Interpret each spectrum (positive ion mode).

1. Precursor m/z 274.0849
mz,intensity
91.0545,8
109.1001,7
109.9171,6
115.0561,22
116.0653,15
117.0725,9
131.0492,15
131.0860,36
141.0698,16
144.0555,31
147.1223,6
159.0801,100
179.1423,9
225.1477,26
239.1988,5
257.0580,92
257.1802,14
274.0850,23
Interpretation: Tentative formulas, best first: C10H16N3O4S+ 0.35; C10H13FN3O5+ 0.13. Precursor loses NH3 to 257.0580. By mass alone: 141.0698 C11H9+, 131.0860 C10H11+, 91.0545 C7H7+. Retention time: 0.5 min.

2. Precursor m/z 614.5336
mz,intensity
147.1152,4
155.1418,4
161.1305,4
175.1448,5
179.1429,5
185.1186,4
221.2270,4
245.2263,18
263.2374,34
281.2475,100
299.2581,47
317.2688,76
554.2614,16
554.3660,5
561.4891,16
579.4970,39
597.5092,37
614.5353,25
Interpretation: C36H72NO6+; most likely C36H68O6 as [M+NH4]+. No structure assigned. Retention time: 2.9 min.
Peaks:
- 614.5353 C36H72NO6+ (precursor)
- 597.5092 C36H69O6+ (loss of NH3)
- 579.4970 C36H67O5+ (loss of H2O + NH3)
- 561.4891 C36H65O4+ (loss of 2 H2O + NH3)
- 317.2688 C18H37O4+
- 299.2581 C18H35O3+
- 281.2475 C18H33O2+
- 263.2374 C18H31O+
- 245.2263 C18H29+
- 179.1429 C12H19O+
- 155.1418 C10H19O+

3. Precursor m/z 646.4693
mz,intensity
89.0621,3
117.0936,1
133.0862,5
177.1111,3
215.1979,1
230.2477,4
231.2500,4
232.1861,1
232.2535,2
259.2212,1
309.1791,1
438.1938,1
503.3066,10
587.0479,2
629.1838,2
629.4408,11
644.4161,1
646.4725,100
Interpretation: Tentative formulas, best first: C35H68NO7S+ 0.13. Precursor loses NH3 to 629.4408. By mass alone: 133.0862 C6H13O3+. Often a marker: 133.0862 (polyethylene glycol unit); isomers are possible. Retention time: 0.8 min.

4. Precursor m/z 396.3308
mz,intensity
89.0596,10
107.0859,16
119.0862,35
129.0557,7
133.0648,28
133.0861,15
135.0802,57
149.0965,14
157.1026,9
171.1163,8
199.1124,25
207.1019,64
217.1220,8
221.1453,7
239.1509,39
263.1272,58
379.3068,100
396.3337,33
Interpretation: C20H46NO6+; most likely C20H42O6 as [M+NH4]+. No structure assigned. Likely class: Organooxygen compounds. Retention time: 1.2 min.
Peaks:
- 396.3337 C20H46NO6+ (precursor)
- 379.3068 C20H43O6+ (loss of NH3)
- 171.1163 C13H15+
- 149.0965 C10H13O+
- 135.0802 C9H11O+
- 133.0861 C6H13O3+
- 133.0648 C9H9O+
- 119.0862 C9H11+
- 107.0859 C8H11+
- 89.0596 C4H9O2+
Candidates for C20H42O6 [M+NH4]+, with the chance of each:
- 2-[2-[2-[2-(2-decoxyethoxy)ethoxy]ethoxy]ethoxy]ethanol, CCCCCCCCCCOCCOCCOCCOCCOCCO, p=0.47
- something else, p=0.53

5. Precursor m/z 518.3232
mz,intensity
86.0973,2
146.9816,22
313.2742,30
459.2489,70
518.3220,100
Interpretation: Tentatively the lipid LPC 16:0 (C24H50NO7P, [M+Na]+). Retention time: 1.5 min.
Peaks:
- 518.3220 C24H50NNaO7P+ (precursor)
- 459.2489 C21H41NaO7P+ (loss of C3H9N)
- 313.2742 C19H37O3+
- 146.9816 C2H5NaO4P+

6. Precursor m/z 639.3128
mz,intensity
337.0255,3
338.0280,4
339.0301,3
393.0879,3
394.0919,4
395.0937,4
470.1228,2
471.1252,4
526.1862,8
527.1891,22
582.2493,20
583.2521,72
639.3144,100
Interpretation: No annotation. Retention time: 2.6 min.

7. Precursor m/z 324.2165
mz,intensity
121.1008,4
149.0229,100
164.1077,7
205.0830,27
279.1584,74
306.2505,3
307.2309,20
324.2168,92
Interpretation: Tentative formulas, best first: C18H30NO4+ 0.66. Top candidate: [M+H]+ of C18H29NO4. Under C18H30NO4+: fragment formulas: 279.1584 C16H23O4+, 164.1077 C10H14NO+, 149.0229 C8H5O3+, 121.1008 C9H13+. Precursor loses C2H7N to 279.1584. Retention time: 1.2 min.

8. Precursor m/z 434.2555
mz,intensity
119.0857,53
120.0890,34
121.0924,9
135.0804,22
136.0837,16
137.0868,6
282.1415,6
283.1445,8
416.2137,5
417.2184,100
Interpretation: By mass alone: 119.0857 C9H11+. Retention time: 0.6 min.

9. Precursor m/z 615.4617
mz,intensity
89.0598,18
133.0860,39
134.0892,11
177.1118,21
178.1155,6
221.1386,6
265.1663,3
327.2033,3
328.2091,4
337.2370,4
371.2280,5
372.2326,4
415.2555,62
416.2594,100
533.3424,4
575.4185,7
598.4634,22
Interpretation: The ion is C36H64NaO6+. This ion alone may not settle the call. Retention time: 2.0 min.

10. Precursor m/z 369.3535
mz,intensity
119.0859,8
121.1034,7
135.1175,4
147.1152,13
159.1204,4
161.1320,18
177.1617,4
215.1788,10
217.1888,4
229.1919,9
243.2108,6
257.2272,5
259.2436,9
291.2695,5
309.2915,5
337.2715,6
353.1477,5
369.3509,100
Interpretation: The ion is C27H45+. Retention time: 3.0 min.

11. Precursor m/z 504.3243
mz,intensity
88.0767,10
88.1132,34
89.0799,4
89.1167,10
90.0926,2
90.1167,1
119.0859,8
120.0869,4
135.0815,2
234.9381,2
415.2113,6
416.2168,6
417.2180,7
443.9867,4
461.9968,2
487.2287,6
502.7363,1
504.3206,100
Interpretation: By mass alone: 119.0859 C9H11+, 88.0767 C4H10NO+. Retention time: 0.6 min.

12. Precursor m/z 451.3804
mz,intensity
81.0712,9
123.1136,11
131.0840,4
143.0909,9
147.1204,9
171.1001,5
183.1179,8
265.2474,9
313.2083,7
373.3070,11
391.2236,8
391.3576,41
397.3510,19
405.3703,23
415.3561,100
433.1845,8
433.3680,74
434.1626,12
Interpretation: Tentative formulas, best first: C28H51O4+ 0.91. Top candidate: [M+H]+ of C28H50O4. Under C28H51O4+: peaks explained: 433.3680 C28H49O3+, 415.3561 C28H47O2+, 405.3703 C27H49O2+, 391.3576 C26H47O2+, 183.1179 C14H15+. Precursor loses H2O to 433.3680, 2 H2O to 415.3561, C2H4O2 to 391.3576. Retention time: 2.3 min.

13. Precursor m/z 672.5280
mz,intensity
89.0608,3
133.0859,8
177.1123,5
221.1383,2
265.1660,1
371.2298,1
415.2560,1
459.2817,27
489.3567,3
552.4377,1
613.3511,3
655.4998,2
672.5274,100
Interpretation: C34H74NO11+; most likely C34H70O11 as [M+NH4]+. No structure assigned. Likely class: Organooxygen compounds. Retention time: 2.2 min.
Peaks:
- 672.5274 C34H74NO11+ (precursor)
- 655.4998 C34H71O11+ (loss of NH3)
- 459.2817 C20H43O11+
- 415.2560 C18H39O10+
- 371.2298 C16H35O9+
- 265.1660 C12H25O6+
- 221.1383 C10H21O5+
- 177.1123 C8H17O4+
- 133.0859 C6H13O3+
Candidates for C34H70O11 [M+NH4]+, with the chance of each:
- CCCCCCCCCCCCCCOCCOCCOCCOCCOCCOCCOCCOCCOCCOCCO, p=0.35
- CCCCCCCCCCCCC(C)OCCOCCOCCOCCOCCOCCOCCOCCOCCOCCO (in silico), p=0.05
- something else, p=0.60

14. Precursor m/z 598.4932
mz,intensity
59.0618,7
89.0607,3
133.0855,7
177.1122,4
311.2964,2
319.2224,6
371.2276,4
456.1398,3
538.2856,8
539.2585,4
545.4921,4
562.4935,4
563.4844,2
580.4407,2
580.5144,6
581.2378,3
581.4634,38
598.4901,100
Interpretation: Precursor loses NH3 to 581.4634. By mass alone: 89.0607 C4H9O2+. Retention time: 2.9 min.

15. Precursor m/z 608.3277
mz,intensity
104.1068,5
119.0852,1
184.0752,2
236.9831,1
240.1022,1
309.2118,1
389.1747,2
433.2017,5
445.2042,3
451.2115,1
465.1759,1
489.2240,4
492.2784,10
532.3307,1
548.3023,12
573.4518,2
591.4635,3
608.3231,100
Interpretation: Precursor loses C2H4O2 to 548.3023. By mass alone: 119.0852 C9H11+, 104.1068 C5H14NO+. Often a marker: 104.1068 (choline); isomers are possible. Retention time: 2.1 min.

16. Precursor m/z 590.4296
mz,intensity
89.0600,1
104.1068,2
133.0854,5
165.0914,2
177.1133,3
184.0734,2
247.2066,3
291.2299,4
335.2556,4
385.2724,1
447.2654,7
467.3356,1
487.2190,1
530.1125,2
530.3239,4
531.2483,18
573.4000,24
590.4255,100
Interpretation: Precursor loses NH3 to 573.4000. By mass alone: 104.1068 C5H14NO+, 89.0600 C4H9O2+. Retention time: 1.5 min.

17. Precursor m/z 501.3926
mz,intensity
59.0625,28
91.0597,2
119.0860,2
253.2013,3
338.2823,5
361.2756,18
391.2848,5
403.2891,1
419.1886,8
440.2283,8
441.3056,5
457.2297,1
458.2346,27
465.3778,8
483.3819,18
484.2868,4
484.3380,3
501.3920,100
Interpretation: Precursor loses H2O to 483.3819. By mass alone: 119.0860 C9H11+. Retention time: 1.3 min.

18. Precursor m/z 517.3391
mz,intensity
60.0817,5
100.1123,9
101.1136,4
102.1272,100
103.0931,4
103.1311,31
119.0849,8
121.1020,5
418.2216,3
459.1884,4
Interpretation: By mass alone: 121.1020 C9H13+, 119.0849 C9H11+, 102.1272 C6H16N+, 100.1123 C6H14N+. Retention time: 0.7 min.

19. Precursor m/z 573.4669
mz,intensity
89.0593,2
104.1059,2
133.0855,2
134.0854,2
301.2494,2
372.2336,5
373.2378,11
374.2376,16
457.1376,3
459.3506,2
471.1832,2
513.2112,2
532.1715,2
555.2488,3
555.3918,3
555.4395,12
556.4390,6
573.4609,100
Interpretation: Precursor loses NH3 to 556.4390. By mass alone: 104.1059 C5H14NO+, 89.0593 C4H9O2+. Retention time: 2.1 min.

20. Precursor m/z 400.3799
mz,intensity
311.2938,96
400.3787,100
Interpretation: Ion formula probably C24H50NO3+. Retention time: 3.2 min.
Peaks:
- 400.3787 C24H50NO3+ (precursor)
- 311.2938 C20H39O2+ (loss of C4H11NO)
Candidates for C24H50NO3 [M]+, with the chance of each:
- 2-hydroxyethyl-dimethyl-(2-octadecanoyloxyethyl)azanium, CCCCCCCCCCCCCCCCCC(=O)OCC[N+](C)(C)CCO, p=0.14
- something else, p=0.86

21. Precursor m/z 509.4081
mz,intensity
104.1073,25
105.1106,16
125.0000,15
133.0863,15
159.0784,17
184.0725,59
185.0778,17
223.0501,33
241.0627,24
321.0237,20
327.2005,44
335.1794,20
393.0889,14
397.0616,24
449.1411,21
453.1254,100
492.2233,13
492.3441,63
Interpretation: By mass alone: 133.0863 C6H13O3+, 104.1073 C5H14NO+. Often a marker: 133.0863 (polyethylene glycol unit), 104.1073 (choline); isomers are possible. Retention time: 2.0 min.

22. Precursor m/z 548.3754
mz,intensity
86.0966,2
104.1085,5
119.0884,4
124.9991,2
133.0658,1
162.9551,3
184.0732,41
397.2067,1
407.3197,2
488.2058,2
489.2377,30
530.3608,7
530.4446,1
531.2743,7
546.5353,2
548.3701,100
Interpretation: Ion formula probably C28H55NO7P+. A better scan would help confirm this. Retention time: 1.9 min.
Peaks:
- 548.3701 C28H55NO7P+ (precursor)
- 530.3608 C28H53NO6P+ (loss of H2O)
- 184.0732 C5H15NO4P+
- 124.9991 C2H6O4P+
- 86.0966 C5H12N+

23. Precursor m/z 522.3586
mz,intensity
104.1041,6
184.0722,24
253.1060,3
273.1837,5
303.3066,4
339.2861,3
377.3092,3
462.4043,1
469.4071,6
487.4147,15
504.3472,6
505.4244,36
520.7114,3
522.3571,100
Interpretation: The ion is C26H53NO7P+. Retention time: 3.0 min.

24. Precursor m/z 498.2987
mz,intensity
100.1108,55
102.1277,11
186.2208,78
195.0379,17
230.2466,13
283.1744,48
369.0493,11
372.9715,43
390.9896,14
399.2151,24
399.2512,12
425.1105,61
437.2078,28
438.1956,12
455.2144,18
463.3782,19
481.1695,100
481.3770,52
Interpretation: By mass alone: 102.1277 C6H16N+. Retention time: 1.0 min.

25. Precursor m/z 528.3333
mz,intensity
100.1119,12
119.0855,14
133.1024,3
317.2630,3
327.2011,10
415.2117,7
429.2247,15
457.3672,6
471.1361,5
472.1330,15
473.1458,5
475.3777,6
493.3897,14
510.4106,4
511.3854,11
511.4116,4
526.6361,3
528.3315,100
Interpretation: By mass alone: 119.0855 C9H11+, 100.1119 C6H14N+. Retention time: 0.9 min.

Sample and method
Preparation in this study: Serum lipid extraction.
Method: LC-QTOF positive mode
Run type: pooled QC
Data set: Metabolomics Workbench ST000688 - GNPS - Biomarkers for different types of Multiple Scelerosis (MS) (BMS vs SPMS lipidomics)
